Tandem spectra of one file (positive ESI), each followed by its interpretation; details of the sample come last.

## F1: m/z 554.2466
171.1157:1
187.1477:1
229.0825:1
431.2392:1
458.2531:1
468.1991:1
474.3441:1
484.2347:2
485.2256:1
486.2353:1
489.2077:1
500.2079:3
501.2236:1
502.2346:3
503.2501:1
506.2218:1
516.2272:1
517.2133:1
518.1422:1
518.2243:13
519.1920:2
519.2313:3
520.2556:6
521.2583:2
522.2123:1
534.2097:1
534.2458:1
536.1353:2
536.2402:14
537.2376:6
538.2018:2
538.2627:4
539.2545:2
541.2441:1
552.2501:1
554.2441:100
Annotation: Neutral losses: H2S to 520.2556, 2 H2O to 518.2243. RT = 3.6 min

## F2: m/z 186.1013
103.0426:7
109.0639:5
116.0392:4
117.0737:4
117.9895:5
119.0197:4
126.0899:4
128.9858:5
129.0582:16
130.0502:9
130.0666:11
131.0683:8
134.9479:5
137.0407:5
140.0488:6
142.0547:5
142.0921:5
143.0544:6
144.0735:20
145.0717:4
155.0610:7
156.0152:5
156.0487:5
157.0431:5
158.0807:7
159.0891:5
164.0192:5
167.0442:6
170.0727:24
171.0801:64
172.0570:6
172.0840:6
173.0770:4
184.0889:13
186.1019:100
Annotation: Composition C11H12N3+; not identified further. A better scan would help confirm this. RT = 3.7 min

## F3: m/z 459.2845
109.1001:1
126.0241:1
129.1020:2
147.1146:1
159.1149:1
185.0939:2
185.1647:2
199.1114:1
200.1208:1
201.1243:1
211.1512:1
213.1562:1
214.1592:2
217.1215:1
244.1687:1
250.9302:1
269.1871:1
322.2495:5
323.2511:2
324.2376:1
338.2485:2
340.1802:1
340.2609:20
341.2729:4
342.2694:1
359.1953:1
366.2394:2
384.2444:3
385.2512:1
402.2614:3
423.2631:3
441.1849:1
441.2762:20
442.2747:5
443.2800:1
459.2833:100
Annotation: Neutral losses: H2O to 441.2762, 2 H2O to 423.2631. Tentative formulas, best first: C26H39N2O5+, score 0.83. If right, neutral C26H38N2O5, [M+H]+. Under C26H39N2O5+: fragments: 441.2762 C26H37N2O4+, 423.2631 C26H35N2O3+, 402.2614 C24H36NO4+, 366.2394 C24H32NO2+, 359.1953 C20H27N2O4+, 340.2609 C23H34NO+, 338.2485 C23H32NO+, 244.1687 C16H22NO+, 217.1215 C14H17O2+, 214.1592 C15H20N+, 201.1243 C9H17N2O3+, 199.1114 C14H15O+, 185.1647 C10H21N2O+, 185.0939 C13H13O+, 159.1149 C12H15+, 129.1020 C6H13N2O+, 109.1001 C8H13+. RT = 3.8 min

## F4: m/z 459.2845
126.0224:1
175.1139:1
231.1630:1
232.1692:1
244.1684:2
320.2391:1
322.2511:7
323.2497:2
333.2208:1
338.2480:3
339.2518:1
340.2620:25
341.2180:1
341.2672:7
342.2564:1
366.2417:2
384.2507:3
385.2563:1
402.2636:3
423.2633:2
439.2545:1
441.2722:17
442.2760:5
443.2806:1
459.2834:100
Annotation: Neutral losses: H2O to 441.2722, C2H5NO2 to 384.2507. Tentative formulas, best first: C26H39N2O5+, score 0.82. If right, neutral C26H38N2O5, [M+H]+. Under C26H39N2O5+: main product ions: 441.2722 C26H37N2O4+, 423.2633 C26H35N2O3+, 402.2636 C24H36NO4+, 384.2507 C24H34NO3+, 366.2417 C24H32NO2+, 340.2620 C23H34NO+, 338.2480 C23H32NO+, 333.2208 C24H29O+, 322.2511 C23H32N+, 244.1684 C16H22NO+, 232.1692 C15H22NO+. RT = 3.9 min

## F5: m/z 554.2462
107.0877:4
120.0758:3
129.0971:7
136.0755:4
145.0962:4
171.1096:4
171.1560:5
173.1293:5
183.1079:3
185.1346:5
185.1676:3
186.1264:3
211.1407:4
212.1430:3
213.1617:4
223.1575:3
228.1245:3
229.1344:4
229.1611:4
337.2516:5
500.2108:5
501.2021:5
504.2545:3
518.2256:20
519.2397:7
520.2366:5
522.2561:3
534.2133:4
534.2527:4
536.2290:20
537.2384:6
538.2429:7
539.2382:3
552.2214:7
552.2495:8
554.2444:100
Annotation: Neutral losses: 2 H2O to 518.2256, 3 H2O to 500.2108. RT = 3.9 min

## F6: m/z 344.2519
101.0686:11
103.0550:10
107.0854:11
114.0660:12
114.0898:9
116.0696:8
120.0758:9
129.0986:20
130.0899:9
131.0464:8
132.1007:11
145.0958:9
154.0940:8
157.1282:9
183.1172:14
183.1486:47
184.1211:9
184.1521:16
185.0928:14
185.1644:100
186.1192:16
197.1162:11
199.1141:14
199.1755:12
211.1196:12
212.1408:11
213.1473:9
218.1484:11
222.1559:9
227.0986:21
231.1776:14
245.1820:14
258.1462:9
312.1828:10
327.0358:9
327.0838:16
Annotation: Ion formula probably C17H34N3O4+. A better scan would help confirm this. RT = 3.9 min.
Peak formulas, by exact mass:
103.0550: C8H7+
107.0854: C8H11+
114.0660: C4H8N3O+
114.0898: C6H12NO+
116.0696: C5H10NO2+
120.0758: C3H10N3O2+
132.1007: C6H14NO2+
145.0958: C6H13N2O2+
183.1172: C14H15+
183.1486: C10H19N2O+
185.0928: C8H13N2O3+
185.1644: C10H21N2O+
197.1162: C11H17O3+
213.1473: C12H21O3+
218.1484: C9H20N3O3+
258.1462: C11H20N3O4+ (loss of C6H14)
Structure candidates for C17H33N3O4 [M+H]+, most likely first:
Val-Ile-Ile, CCC(C)C(NC(=O)C(NC(=O)C(N)C(C)C)C(C)CC)C(=O)O (0.15)
Val-Ile-Leu, CCC(C)C(NC(=O)C(N)C(C)C)C(=O)NC(CC(C)C)C(=O)O (0.09)
Val-Leu-Ile, CCC(C)C(NC(=O)C(CC(C)C)NC(=O)C(N)C(C)C)C(=O)O (0.04)
Leu-Val-Ile, CCC(C)C(NC(=O)C(NC(=O)C(N)CC(C)C)C(C)C)C(=O)O (0.03)
other (0.69)

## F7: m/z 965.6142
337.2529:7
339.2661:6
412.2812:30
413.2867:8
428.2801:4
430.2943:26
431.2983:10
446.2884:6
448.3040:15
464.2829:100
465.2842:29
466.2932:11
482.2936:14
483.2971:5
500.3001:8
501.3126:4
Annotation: C54H93O10S2+; most likely C27H46O5S as [2M+H]+. No structure assigned. This ion alone may not settle the call. RT = 4.4 min.
Peak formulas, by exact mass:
339.2661: C24H35O+

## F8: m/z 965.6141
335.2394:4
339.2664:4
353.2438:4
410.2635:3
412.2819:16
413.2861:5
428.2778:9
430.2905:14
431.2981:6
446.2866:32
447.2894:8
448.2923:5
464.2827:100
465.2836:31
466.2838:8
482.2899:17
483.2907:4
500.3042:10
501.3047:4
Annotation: C54H93O10S2+; most likely C27H46O5S as [2M+H]+. No structure assigned. This ion alone may not settle the call. RT = 4.4 min.
Peak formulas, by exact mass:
339.2664: C24H35O+
353.2438: C24H33O2+

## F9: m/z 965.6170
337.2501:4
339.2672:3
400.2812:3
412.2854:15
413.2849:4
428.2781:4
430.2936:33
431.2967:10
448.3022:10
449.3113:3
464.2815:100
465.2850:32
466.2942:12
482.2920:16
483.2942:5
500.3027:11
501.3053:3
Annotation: C54H93O10S2+; most likely C27H46O5S as [2M+H]+. No structure assigned. Class: Steroids and steroid derivatives. This ion alone may not settle the call. RT = 4.4 min

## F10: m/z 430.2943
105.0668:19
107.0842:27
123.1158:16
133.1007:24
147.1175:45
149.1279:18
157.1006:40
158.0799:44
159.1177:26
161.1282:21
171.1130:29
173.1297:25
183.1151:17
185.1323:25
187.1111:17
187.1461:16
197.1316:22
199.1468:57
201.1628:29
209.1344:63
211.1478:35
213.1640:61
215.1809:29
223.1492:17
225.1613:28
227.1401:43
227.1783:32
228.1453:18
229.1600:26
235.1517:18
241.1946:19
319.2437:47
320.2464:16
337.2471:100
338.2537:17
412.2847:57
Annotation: Composition C26H40NO4+; not identified further. RT = 4.6 min.
Peak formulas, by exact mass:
107.0842: C8H11+
123.1158: C9H15+
133.1007: C10H13+
147.1175: C11H15+
157.1006: C12H13+
158.0799: C7H12NO3+
159.1177: C12H15+
183.1151: C14H15+
185.1323: C14H17+
187.1111: C13H15O+
187.1461: C14H19+
197.1316: C15H17+
199.1468: C15H19+
201.1628: C15H21+
211.1478: C16H19+
213.1640: C16H21+
223.1492: C17H19+
225.1613: C17H21+
227.1401: C16H19O+
227.1783: C17H23+
229.1600: C16H21O+
241.1946: C18H25+
319.2437: C24H31+
412.2847: C26H38NO3+ (loss of H2O)

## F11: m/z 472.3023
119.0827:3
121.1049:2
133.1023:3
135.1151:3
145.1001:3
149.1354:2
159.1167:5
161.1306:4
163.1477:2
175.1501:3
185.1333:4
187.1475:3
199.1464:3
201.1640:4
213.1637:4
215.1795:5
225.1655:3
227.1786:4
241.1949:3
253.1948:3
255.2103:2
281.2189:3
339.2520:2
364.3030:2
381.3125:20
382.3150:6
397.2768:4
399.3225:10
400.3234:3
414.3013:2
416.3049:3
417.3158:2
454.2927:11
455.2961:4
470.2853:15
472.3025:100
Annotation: C26H43NNaO5+; most likely C26H43NO5 as [M+Na]+. No structure assigned. A better scan would help confirm this. RT = 5.1 min.
Peak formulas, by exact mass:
133.1023: C10H13+
145.1001: C11H13+
159.1167: C12H15+
163.1477: C12H19+
185.1333: C14H17+
187.1475: C14H19+
201.1640: C15H21+
213.1637: C16H21+
215.1795: C16H23+
227.1786: C17H23+
241.1949: C18H25+
253.1948: C19H25+
255.2103: C19H27+
381.3125: C25H42NaO+ (loss of CHNO4)
414.3013: C26H40NO3+ (loss of H3NaO2)
454.2927: C26H41NNaO4+ (loss of H2O)
472.3025: precursor
Structure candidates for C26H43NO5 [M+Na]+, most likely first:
glycodeoxycholic acid, CC(CCC(=O)NCC(=O)O)C1CCC2C3CCC4CC(O)CCC4(C)C3CC(O)C12C (0.26)
other (0.74)

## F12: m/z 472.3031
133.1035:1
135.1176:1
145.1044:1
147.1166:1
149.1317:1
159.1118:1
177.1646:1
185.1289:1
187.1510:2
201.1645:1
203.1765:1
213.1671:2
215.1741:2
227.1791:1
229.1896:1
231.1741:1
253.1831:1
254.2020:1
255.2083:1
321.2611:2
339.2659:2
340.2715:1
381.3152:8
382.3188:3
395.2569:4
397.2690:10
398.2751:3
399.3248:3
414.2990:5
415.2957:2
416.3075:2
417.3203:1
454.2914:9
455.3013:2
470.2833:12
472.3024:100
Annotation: Ion formula probably C26H43NNaO5+. RT = 5.1 min.
Peak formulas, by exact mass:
135.1176: C10H15+
147.1166: C11H15+
149.1317: C11H17+
177.1646: C13H21+
201.1645: C15H21+
227.1791: C17H23+
231.1741: C16H23O+
321.2611: C17H37O5+
381.3152: C25H42NaO+ (loss of CHNO4)
397.2690: C24H38NaO3+ (loss of C2H5NO2)
454.2914: C26H41NNaO4+ (loss of H2O)
472.3024: precursor

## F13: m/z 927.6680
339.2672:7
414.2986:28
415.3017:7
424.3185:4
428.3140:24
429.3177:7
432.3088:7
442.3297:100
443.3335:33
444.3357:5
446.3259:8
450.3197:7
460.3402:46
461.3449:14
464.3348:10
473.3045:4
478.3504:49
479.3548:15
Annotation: Ion formula probably C54H91N2O10+. A better scan would help confirm this. RT = 5.3 min.
Peak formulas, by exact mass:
339.2672: C24H35O+
414.2986: C26H40NO3+
428.3140: C27H42NO3+
432.3088: C26H42NO4+
442.3297: C28H44NO3+
446.3259: C27H44NO4+
450.3197: C26H44NO5+
460.3402: C28H46NO4+
464.3348: C27H46NO5+
478.3504: C28H48NO5+
Structure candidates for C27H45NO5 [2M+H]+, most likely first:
COC(=O)CNC(=O)CCC(C)C1CCC2C3C(O)CC4CC(O)CCC4(C)C3CCC12C (0.11)
Sarcoursodeoxycholic acid, CC(CCC(=O)N(C)CC(=O)O)C1CCC2C3C(O)CC4CC(O)CCC4(C)C3CCC12C (0.08)
Ala-HDCA, CC(NC(=O)CCC(C)C1CCC2C3CC(O)C4CC(O)CCC4(C)C3CCC12C)C(=O)O (in silico) (0.05)
Alanine conjugated chenodeoxycholic acid, CC(NC(=O)CCC(C)C1CCC2C3C(O)CC4CC(O)CCC4(C)C3CCC12C)C(=O)O (0.04)
other (0.72)

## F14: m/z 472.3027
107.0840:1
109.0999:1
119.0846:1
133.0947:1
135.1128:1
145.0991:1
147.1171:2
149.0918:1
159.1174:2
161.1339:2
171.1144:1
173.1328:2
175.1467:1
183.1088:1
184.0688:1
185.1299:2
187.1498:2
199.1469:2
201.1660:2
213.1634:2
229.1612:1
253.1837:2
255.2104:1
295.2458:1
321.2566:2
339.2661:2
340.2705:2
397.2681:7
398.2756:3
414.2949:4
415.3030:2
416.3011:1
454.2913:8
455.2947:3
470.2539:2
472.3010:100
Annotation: [M+Na]+ of C26H43NO5, probably glycodeoxycholic acid, CC(CCC(=O)NCC(=O)O)C1CCC2C3CCC4CC(O)CCC4(C)C3CC(O)C12C. RT = 5.3 min.
Peak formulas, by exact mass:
119.0846: C9H11+
147.1171: C11H15+
149.0918: C8H14NaO+
159.1174: C12H15+
173.1328: C13H17+
213.1634: C16H21+
255.2104: C19H27+
397.2681: C24H38NaO3+ (loss of C2H5NO2)
454.2913: C26H41NNaO4+ (loss of H2O)
472.3010: precursor
Structure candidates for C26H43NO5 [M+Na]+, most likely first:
glycodeoxycholic acid, CC(CCC(=O)NCC(=O)O)C1CCC2C3CCC4CC(O)CCC4(C)C3CC(O)C12C (0.81)
Glycoursodeoxycholic acid, CC(CCC(=O)NCC(=O)O)C1CCC2C3C(O)CC4CC(O)CCC4(C)C3CCC12C (0.04)
other (0.15)

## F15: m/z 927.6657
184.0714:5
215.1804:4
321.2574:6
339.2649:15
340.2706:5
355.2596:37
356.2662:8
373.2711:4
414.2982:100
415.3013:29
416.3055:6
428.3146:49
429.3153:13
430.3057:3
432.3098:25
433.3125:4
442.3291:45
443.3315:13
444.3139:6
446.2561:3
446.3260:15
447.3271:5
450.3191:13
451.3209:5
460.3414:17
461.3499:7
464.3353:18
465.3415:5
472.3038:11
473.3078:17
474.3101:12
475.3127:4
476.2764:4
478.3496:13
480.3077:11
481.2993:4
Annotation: Composition C54H91N2O10+; not identified further. A better scan would help confirm this. RT = 5.5 min.
Peak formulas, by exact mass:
321.2574: C24H33+
414.2982: C26H40NO3+
428.3146: C27H42NO3+
432.3098: C26H42NO4+
442.3291: C28H44NO3+
446.3260: C27H44NO4+
450.3191: C26H44NO5+
460.3414: C28H46NO4+
464.3353: C27H46NO5+
472.3038: C28H42NO5+
480.3077: C30H42NO4+
Structure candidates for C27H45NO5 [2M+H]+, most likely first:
COC(=O)CNC(=O)CCC(C)C1CCC2C3C(O)CC4CC(O)CCC4(C)C3CCC12C (0.12)
Sarcoursodeoxycholic acid, CC(CCC(=O)N(C)CC(=O)O)C1CCC2C3C(O)CC4CC(O)CCC4(C)C3CCC12C (0.09)
Ala-HDCA, CC(NC(=O)CCC(C)C1CCC2C3CC(O)C4CC(O)CCC4(C)C3CCC12C)C(=O)O (in silico) (0.06)
Alanine conjugated chenodeoxycholic acid, CC(NC(=O)CCC(C)C1CCC2C3C(O)CC4CC(O)CCC4(C)C3CCC12C)C(=O)O (0.05)
other (0.68)

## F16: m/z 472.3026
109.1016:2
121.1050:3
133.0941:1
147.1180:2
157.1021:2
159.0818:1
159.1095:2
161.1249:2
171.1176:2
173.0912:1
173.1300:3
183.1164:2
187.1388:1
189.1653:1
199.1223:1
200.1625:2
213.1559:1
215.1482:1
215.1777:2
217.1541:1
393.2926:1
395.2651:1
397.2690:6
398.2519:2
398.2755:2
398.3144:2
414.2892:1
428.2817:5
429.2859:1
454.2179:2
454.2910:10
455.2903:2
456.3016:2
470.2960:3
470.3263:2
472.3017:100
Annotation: [M+Na]+ of C26H43NO5, probably Glycoursodeoxycholic acid, CC(CCC(=O)NCC(=O)O)C1CCC2C3C(O)CC4CC(O)CCC4(C)C3CCC12C. This ion alone may not settle the call. RT = 6.2 min.
Peak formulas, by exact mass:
109.1016: C8H13+
157.1021: C12H13+
171.1176: C13H15+
183.1164: C14H15+
200.1625: C11H22NO2+
217.1541: C13H22NaO+
397.2690: C24H38NaO3+ (loss of C2H5NO2)
454.2910: C26H41NNaO4+ (loss of H2O)
472.3017: precursor

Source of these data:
Source given for the study: animalia
Acquired on: maXis
Preparation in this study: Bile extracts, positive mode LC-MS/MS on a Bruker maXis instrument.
Method: positive mode LC-MS/MS, maXis
Material: bile
Project: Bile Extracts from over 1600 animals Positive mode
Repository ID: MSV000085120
